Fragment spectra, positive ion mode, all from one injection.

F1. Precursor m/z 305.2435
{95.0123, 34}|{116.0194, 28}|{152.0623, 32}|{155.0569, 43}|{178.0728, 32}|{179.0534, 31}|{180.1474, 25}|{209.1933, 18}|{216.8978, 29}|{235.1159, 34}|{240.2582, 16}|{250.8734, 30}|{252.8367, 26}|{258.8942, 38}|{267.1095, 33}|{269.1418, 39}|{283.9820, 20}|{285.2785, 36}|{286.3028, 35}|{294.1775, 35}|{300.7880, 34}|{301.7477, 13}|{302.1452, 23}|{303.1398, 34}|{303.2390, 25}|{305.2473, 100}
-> The ion is C18H34NaO2+. Another ion of the same compound would help confirm this. Much of the strong signal is not assigned to this ion. Retention 1.9 min.

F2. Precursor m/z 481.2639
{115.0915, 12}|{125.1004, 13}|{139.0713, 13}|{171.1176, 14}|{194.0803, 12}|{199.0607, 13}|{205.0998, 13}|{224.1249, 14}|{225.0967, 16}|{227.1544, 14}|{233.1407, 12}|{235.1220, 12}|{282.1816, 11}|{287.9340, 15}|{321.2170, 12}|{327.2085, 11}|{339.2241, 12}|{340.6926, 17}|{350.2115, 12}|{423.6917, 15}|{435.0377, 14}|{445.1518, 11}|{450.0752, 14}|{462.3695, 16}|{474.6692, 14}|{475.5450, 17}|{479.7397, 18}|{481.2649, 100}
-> Ion formula probably C20H42NaO11+. Another ion of the same compound would help confirm this. Retention 2.6 min.

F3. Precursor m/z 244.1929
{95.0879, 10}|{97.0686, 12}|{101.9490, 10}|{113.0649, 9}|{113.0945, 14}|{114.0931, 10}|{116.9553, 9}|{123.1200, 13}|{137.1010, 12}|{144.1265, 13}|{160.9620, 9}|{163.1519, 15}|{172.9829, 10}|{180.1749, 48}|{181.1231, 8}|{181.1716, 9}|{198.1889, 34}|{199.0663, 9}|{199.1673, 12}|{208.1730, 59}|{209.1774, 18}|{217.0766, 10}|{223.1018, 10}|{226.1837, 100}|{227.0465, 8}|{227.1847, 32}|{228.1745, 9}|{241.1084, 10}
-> Neutral losses: 2 H2O to 208.1730, CH2O2 + H2O to 180.1749. Ion formula probably C13H26NO3+. Retention 4.0 min.

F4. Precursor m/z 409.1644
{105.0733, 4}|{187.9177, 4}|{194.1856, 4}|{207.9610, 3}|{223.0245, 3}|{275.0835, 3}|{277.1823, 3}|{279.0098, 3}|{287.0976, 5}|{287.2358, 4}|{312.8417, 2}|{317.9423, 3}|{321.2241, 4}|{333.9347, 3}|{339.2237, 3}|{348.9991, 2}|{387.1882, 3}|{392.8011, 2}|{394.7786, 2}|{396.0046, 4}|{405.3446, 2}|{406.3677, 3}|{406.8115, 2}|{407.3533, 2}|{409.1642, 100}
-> Ion formula probably C22H26NaO6+. Another ion of the same compound would help confirm this. Retention 4.7 min.

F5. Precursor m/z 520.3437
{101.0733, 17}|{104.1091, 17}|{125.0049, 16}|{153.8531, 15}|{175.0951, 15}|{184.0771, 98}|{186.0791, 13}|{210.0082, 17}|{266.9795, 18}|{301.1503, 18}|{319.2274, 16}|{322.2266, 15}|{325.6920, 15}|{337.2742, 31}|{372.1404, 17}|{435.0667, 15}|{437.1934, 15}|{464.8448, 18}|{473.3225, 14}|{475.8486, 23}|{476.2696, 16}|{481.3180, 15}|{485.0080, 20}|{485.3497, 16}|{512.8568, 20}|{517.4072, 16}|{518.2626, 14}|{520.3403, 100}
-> Ion formula probably C26H51NO7P+. A better scan would help confirm this. Retention 5.5 min.

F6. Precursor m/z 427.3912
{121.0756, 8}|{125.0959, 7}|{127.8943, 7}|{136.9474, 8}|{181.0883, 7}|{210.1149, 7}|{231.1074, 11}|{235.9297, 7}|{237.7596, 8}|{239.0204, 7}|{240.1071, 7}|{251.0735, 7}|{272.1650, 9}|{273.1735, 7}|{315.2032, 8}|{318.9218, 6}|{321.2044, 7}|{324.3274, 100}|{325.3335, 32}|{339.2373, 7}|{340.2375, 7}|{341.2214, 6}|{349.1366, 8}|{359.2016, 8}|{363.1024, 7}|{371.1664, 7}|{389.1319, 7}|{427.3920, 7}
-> Main product ions: 324.3274 C21H42NO+, 121.0756 C7H9N2+. Ion formula probably C25H51N2O3+. Retention 6.3 min.
Chance of each structure for C25H50N2O3 [M+H]+: carboxymethyl-dimethyl-[3-(octadecanoylamino)propyl]azanium, CCCCCCCCCCCCCCCCCC(=O)NCCC[N+](C)(C)CC(=O)[O-]: 0.44; something else: 0.56

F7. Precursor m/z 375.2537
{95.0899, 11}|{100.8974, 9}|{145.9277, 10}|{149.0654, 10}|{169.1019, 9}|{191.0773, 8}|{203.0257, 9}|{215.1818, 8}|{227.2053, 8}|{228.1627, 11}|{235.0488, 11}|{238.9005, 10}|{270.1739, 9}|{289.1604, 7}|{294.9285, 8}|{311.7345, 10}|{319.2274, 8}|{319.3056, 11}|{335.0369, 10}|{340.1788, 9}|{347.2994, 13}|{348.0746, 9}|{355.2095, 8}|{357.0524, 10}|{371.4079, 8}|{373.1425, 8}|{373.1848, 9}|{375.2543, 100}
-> Ion formula probably C23H35O4+. A better scan would help confirm this. Retention 6.4 min.

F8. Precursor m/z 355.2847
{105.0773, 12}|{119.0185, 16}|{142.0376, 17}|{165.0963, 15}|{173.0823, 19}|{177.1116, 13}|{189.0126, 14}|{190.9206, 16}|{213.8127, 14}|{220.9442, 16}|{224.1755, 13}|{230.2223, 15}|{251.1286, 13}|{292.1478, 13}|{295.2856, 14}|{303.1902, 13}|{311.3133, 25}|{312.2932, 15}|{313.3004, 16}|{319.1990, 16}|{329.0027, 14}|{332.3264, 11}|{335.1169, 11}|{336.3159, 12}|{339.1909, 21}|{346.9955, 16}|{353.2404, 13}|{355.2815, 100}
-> Ion formula probably C21H39O4+. A better scan would help confirm this. Much of the strong signal is not assigned to this ion. Retention 6.9 min.

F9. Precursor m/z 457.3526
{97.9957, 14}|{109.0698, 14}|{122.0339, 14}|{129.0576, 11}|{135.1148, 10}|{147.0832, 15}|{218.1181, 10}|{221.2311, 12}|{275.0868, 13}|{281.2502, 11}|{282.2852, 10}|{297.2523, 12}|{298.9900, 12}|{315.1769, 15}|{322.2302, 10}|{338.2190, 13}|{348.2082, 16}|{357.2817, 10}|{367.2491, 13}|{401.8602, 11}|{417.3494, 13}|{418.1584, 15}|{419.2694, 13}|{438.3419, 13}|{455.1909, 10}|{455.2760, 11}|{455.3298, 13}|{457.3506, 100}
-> Ion formula probably C24H50NaO6+. Another ion of the same compound would help confirm this. Much of the strong signal is not assigned to this ion. Retention 7.2 min.

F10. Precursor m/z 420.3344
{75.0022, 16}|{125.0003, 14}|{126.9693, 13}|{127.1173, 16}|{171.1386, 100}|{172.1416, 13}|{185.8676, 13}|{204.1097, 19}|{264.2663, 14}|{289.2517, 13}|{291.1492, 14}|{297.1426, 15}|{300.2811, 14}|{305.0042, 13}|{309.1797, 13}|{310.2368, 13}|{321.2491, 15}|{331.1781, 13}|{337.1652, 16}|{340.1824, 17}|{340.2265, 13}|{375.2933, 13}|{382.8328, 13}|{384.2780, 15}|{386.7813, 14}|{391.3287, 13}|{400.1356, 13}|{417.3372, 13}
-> Ion formula probably C22H46NO6+. A better scan would help confirm this. Much of the strong signal is not assigned to this ion. Retention 7.2 min.

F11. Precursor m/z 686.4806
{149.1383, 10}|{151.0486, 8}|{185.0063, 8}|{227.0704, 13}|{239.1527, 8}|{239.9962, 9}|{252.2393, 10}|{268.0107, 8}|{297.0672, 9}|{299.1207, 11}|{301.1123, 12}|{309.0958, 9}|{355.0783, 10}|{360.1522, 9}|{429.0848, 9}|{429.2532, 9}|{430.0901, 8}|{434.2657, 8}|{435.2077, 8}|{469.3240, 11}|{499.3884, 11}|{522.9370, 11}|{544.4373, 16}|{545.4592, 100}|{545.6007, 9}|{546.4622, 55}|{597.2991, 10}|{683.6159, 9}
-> Neutral losses: C2H8NO4P to 545.4592. Fragments: 546.4622 C31H65NO4P+, 545.4592 C35H61O4+, 499.3884 C29H56O4P+, 469.3240 C23H50O7P+, 435.2077 C20H36O8P+, 227.0704 C14H11O3+. Tentatively the lipid PE 32:3 (C37H68NO8P, [M+H]+). Retention 8.6 min.

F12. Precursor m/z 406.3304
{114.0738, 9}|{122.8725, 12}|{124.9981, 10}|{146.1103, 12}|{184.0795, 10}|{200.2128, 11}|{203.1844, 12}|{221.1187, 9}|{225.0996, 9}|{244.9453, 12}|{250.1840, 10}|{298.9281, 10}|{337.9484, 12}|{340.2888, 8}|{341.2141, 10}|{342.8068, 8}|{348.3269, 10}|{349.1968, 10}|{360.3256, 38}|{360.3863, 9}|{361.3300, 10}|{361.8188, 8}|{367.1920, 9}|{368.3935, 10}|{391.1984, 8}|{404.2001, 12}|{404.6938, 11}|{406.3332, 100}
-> Neutral losses: CH2O2 to 360.3256. Assigned ions: 360.3256 C24H42NO+, 348.3269 C23H42NO+. Ion formula probably C25H44NO3+. Retention 9.4 min.

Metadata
Study organism: Homo sapiens
MS platform: maXis
Preparation in this study: Skin swab extracts analysed by LC-MS/MS on a Bruker maXis qTOF; reference samples (standards, microbial cultures) run in the same way.
Study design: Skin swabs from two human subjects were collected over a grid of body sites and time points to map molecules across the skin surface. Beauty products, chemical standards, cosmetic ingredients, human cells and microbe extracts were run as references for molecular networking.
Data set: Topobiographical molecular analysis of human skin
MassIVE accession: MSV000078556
